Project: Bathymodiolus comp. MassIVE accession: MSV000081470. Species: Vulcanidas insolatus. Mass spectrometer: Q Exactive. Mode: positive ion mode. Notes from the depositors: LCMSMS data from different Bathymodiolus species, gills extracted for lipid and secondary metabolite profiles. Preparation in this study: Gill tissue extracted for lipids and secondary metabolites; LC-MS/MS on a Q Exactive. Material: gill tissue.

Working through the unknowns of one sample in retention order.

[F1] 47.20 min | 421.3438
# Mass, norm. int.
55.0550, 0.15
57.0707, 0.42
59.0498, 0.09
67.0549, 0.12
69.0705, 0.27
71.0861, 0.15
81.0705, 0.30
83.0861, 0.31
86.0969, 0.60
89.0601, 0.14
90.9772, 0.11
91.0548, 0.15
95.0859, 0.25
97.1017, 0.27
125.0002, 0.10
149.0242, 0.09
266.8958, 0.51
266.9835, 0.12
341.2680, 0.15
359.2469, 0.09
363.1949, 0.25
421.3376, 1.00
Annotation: Fragments with one fitting formula: 97.1017 C7H13+, 95.0859 C7H11+, 91.0548 C7H7+, 89.0601 C4H9O2+, 86.0969 C5H12N+, 83.0861 C6H11+, 81.0705 C6H9+, 71.0861 C5H11+, 69.0705 C5H9+, 67.0549 C5H7+, 59.0498 C3H7O+.

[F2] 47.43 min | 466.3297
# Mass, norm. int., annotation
57.0343, 0.05, C3H5O+
57.0707, 0.12, C4H9+
59.0499, 0.29, C3H7O+
69.0707, 0.07, C5H9+
71.0863, 0.07, C5H11+
81.0705, 0.04, C6H9+
83.0861, 0.06, C6H11+
85.1017, 0.04, C6H13+
86.0968, 0.04, C5H12N+
89.0603, 0.18, 
90.9770, 0.23, 
95.0861, 0.05, C7H11+
101.0601, 1.00, C5H9O2+
133.0863, 0.07, 
254.2483, 0.06, C16H32NO+
264.9960, 0.06, 
294.3156, 0.71, C20H40N+
295.3228, 0.06, 
312.3257, 0.27, 
314.8353, 0.11, 
344.8489, 0.04, 
358.8255, 0.04, 
Annotation: Likely formula C23H48NO6P ([M+H]+, ion C23H49NO6P+). Confidence 0.91.

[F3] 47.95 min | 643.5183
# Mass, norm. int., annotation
59.0500, 0.07, C3H7O+
67.0549, 0.08, C5H7+
69.0705, 0.04, C5H9+
81.0704, 0.08, C6H9+
83.0861, 0.05, C6H11+
90.9771, 0.04, 
91.0549, 0.04, C7H7+
95.0859, 0.09, C7H11+
109.1016, 0.04, C8H13+
147.1169, 0.04, C11H15+
256.2641, 0.05, C16H34NO+
262.2527, 0.55, 
280.2636, 0.19, C18H34NO+
500.4827, 1.00, C34H62NO+
501.4858, 0.12, 
518.4935, 0.29, C34H64NO2+
519.5003, 0.05, 
Annotation: Tentatively CCCCCCCCCC=CCCC=CC(O)C(COP(=O)(O)CCN)NC(=O)CCCCCCCCCCCCCCC or a related isomer (C36H71N2O5P, [M+H]+). Confidence 0.52.
Possible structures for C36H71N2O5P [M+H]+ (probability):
  CCCCCCCCCC=CCCC=CC(O)C(COP(=O)(O)CCN)NC(=O)CCCCCCCCCCCCCCC: 38%
  other: 62%

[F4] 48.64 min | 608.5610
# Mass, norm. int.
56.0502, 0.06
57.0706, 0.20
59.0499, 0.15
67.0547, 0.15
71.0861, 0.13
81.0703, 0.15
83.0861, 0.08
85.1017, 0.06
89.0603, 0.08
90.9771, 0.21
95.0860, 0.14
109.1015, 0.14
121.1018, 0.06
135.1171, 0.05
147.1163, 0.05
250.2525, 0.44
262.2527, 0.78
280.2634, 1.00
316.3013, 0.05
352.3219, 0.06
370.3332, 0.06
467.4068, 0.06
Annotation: The ion is C38H74NO4+.

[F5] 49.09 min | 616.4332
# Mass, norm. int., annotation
57.0343, 0.07, C3H5O+
59.0500, 1.00, C3H7O+
67.0550, 0.04, C5H7+
69.0705, 0.07, C5H9+
81.0705, 0.16, C6H9+
83.0861, 0.05, C6H11+
87.0447, 0.05, C4H7O2+
89.0602, 0.16, 
90.9774, 0.13, 
95.0858, 0.12, C7H11+
97.0652, 0.05, C6H9O+
97.1016, 0.04, 
101.0601, 0.04, 
109.1021, 0.04, 
115.0755, 0.05, C6H11O2+
117.0911, 0.31, C6H13O2+
121.1012, 0.05, C9H13+
133.0862, 0.05, 
255.1951, 0.69, 
264.2689, 0.05, C18H34N+
362.2467, 0.13, C18H37NO4P+
364.7825, 0.12, 
Annotation: A weak lead: PE 28:1, C33H64NO8P, [M+H-H2O]+. Another ion of the same compound would help confirm this. Confidence 0.56.

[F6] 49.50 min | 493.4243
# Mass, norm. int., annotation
55.0551, 0.19, C4H7+
57.0707, 0.90, C4H9+
67.0550, 0.46, C5H7+
69.0706, 0.50, C5H9+
71.0862, 0.58, C5H11+
81.0705, 0.77, C6H9+
83.0861, 0.64, C6H11+
85.1017, 0.45, C6H13+
93.0703, 0.19, C7H9+
95.0859, 1.00, C7H11+
97.1016, 0.42, C7H13+
109.1015, 0.61, C8H13+
111.1174, 0.16, C8H15+
121.1015, 0.36, C9H13+
123.1170, 0.28, C9H15+
135.1169, 0.30, C10H15+
183.1746, 0.30, C12H23O+
338.8022, 0.25, 
340.7977, 0.21, 
366.7790, 0.16, 
413.3233, 0.47, 
493.4231, 0.22, C31H57O4+ (precursor)
Annotation: Tentative composition C31H57O4+.

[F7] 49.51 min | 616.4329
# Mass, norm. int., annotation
55.0550, 0.05, C4H7+
57.0343, 0.16, C3H5O+
59.0499, 1.00, C3H7O+
67.0073, 0.14, 
67.0112, 0.07, 
67.0549, 0.12, C5H7+
69.0706, 0.05, C5H9+
81.0705, 0.21, C6H9+
83.0863, 0.06, C6H11+
86.0971, 0.14, C5H12N+
89.0603, 0.17, 
90.9773, 0.10, 
93.0703, 0.04, C7H9+
95.0861, 0.15, C7H11+
97.1017, 0.06, C7H13+
107.0858, 0.10, C8H11+
117.0915, 0.23, C6H13O2+
121.1014, 0.06, C9H13+
163.1486, 0.07, C12H19+
255.1956, 0.85, C15H27O3+
256.1987, 0.06, 
362.2446, 0.20, 
Annotation: A weak lead: PE 28:1, C33H64NO8P, [M+H-H2O]+. Another ion of the same compound would help confirm this. Confidence 0.56.

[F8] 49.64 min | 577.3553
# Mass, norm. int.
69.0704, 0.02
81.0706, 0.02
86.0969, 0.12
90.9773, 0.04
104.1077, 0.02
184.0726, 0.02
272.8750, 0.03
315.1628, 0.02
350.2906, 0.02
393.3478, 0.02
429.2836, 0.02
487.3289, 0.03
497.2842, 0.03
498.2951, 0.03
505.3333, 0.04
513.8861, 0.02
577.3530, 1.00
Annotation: Fragments with one fitting formula: 104.1077 C5H14NO+, 86.0969 C5H12N+, 81.0706 C6H9+, 69.0704 C5H9+.

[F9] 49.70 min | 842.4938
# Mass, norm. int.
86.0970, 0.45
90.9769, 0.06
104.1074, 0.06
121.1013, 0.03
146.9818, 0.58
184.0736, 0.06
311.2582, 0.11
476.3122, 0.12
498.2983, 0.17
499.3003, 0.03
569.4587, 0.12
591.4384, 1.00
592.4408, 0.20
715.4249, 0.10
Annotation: Fragments with one fitting formula: 104.1074 C5H14NO+, 86.0970 C5H12N+.

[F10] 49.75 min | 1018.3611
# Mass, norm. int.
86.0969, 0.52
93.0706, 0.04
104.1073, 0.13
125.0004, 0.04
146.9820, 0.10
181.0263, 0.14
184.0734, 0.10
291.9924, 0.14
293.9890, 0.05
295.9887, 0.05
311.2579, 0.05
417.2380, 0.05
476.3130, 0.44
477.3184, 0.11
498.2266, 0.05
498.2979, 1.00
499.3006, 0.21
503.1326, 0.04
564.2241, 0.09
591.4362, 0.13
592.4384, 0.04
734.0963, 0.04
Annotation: Fragments with one fitting formula: 104.1073 C5H14NO+, 86.0969 C5H12N+.

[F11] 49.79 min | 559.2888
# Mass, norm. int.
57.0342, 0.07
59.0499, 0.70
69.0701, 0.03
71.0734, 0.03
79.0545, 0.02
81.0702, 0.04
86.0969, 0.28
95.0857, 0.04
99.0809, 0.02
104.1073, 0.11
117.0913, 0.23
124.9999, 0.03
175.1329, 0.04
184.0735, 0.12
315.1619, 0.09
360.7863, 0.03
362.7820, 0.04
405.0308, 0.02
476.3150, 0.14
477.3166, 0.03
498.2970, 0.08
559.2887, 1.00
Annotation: Fragments with one fitting formula: 117.0913 C6H13O2+, 104.1073 C5H14NO+, 95.0857 C7H11+, 86.0969 C5H12N+, 81.0702 C6H9+, 57.0342 C3H5O+.

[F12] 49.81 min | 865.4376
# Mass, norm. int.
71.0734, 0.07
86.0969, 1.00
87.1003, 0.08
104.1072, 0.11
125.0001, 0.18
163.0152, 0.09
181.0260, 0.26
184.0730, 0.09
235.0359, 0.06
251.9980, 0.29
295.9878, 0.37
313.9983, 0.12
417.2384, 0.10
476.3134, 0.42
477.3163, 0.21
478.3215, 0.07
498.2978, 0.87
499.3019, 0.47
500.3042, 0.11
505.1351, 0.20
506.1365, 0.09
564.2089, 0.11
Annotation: Fragments with one fitting formula: 104.1072 C5H14NO+, 86.0969 C5H12N+.

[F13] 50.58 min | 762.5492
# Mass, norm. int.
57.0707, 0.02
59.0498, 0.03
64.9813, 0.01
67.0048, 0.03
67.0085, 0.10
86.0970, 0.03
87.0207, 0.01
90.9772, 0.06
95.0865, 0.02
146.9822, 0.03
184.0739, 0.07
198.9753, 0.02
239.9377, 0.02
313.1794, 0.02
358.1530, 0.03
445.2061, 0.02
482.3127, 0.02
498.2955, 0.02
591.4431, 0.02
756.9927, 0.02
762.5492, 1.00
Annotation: Fragments with one fitting formula: 86.0970 C5H12N+, 59.0498 C3H7O+.

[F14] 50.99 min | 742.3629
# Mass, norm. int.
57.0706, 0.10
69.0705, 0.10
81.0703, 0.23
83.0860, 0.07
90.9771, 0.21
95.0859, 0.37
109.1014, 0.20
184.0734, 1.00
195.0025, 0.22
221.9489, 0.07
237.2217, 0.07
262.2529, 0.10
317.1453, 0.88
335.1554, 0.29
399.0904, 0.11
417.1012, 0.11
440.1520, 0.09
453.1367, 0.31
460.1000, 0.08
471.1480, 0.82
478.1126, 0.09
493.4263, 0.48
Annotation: Fragments with one fitting formula: 109.1014 C8H13+, 95.0859 C7H11+, 83.0860 C6H11+, 81.0703 C6H9+, 69.0705 C5H9+.

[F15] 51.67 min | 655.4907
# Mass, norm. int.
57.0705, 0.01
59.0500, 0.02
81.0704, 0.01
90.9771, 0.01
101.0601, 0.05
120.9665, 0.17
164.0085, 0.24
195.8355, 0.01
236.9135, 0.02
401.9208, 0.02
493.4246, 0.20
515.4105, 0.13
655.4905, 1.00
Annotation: Fragments with one fitting formula: 101.0601 C5H9O2+, 57.0705 C4H9+.

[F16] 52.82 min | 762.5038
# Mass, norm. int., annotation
57.0706, 0.07, C4H9+
59.0499, 0.03, 
67.0547, 0.03, 
69.0706, 0.03, 
86.0969, 0.47, C5H12N+
95.0858, 0.07, C7H11+
104.1073, 0.03, 
109.1015, 0.04, 
146.9818, 0.96, C2H5NaO4P+
175.1480, 0.03, 
184.0733, 0.47, 
299.2574, 0.15, 
557.4564, 0.10, 
579.4380, 1.00, 
580.4422, 0.11, 
703.4385, 0.03, 
Annotation: The ion is C41H74NNaO8P+. Confidence 0.96.

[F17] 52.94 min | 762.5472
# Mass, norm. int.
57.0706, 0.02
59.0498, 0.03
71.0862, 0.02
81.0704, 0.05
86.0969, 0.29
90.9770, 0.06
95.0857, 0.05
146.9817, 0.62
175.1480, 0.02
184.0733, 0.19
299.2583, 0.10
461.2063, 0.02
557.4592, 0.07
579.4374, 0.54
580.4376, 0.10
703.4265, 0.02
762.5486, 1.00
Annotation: Fragments with one fitting formula: 95.0857 C7H11+, 86.0969 C5H12N+, 81.0704 C6H9+.

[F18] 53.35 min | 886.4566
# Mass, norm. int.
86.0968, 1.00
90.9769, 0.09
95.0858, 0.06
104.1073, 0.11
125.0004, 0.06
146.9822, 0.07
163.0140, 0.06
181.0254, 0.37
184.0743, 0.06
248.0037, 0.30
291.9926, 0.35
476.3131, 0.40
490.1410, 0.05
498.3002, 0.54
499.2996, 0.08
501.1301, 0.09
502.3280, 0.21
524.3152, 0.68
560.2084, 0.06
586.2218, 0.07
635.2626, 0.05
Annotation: Fragments with one fitting formula: 104.1073 C5H14NO+, 95.0858 C7H11+, 86.0968 C5H12N+.

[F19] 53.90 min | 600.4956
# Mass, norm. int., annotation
57.0341, 0.01, C3H5O+
57.0708, 0.01, C4H9+
59.0498, 0.25, C3H7O+
71.0863, 0.01, C5H11+
80.9485, 0.03, 
81.0703, 0.02, C6H9+
85.1016, 0.01, C6H13+
86.0970, 0.03, C5H12N+
89.0601, 0.07, 
90.9771, 0.03, 
101.0600, 0.24, C5H9O2+
109.9457, 0.01, 
111.1173, 0.01, C8H15+
117.0913, 0.07, C6H13O2+
133.0864, 0.03, 
156.1990, 0.01, 
250.2518, 0.03, C15H33NNa+
342.8452, 0.02, 
380.2278, 0.03, 
600.4966, 1.00, C36H67NNaO4+ (precursor)
Annotation: Probably Cer 36:3;O3, C36H67NO4, as [M+Na]+. Another ion of the same compound would help confirm this. Confidence 0.83.

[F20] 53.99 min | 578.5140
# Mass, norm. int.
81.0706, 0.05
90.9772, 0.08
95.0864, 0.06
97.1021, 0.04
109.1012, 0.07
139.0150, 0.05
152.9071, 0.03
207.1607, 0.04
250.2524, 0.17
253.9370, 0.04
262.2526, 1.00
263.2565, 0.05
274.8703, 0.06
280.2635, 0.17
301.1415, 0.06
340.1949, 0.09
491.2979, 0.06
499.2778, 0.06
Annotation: The ion is C36H68NO4+.

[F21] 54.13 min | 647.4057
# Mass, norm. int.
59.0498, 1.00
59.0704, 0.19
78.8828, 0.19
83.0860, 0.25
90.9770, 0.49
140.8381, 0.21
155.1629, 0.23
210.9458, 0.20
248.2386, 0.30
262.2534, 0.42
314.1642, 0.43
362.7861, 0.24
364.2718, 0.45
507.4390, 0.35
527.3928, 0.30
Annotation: Fragments with one fitting formula: 83.0860 C6H11+, 59.0498 C3H7O+.

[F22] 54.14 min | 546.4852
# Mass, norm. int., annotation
55.0548, 0.04, C4H7+
57.0705, 0.02, C4H9+
67.0549, 0.15, C5H7+
69.0704, 0.09, C5H9+
79.0547, 0.05, C6H7+
81.0704, 0.18, C6H9+
83.0861, 0.09, C6H11+
86.0967, 0.02, C5H12N+
89.0599, 0.05, 
90.9772, 0.02, 
93.0700, 0.05, C7H9+
95.0859, 0.17, C7H11+
97.1016, 0.09, C7H13+
107.0855, 0.03, C8H11+
109.1015, 0.09, C8H13+
121.1012, 0.07, C9H13+
133.0857, 0.02, 
135.1165, 0.07, C10H15+
338.8004, 0.02, 
360.7850, 0.02, 
364.7782, 0.02, 
546.4842, 1.00, C33H65NNaO3+ (precursor)
Annotation: A weak lead: Cer 33:1;O2, C33H65NO3, [M+Na]+. Confidence 0.55.
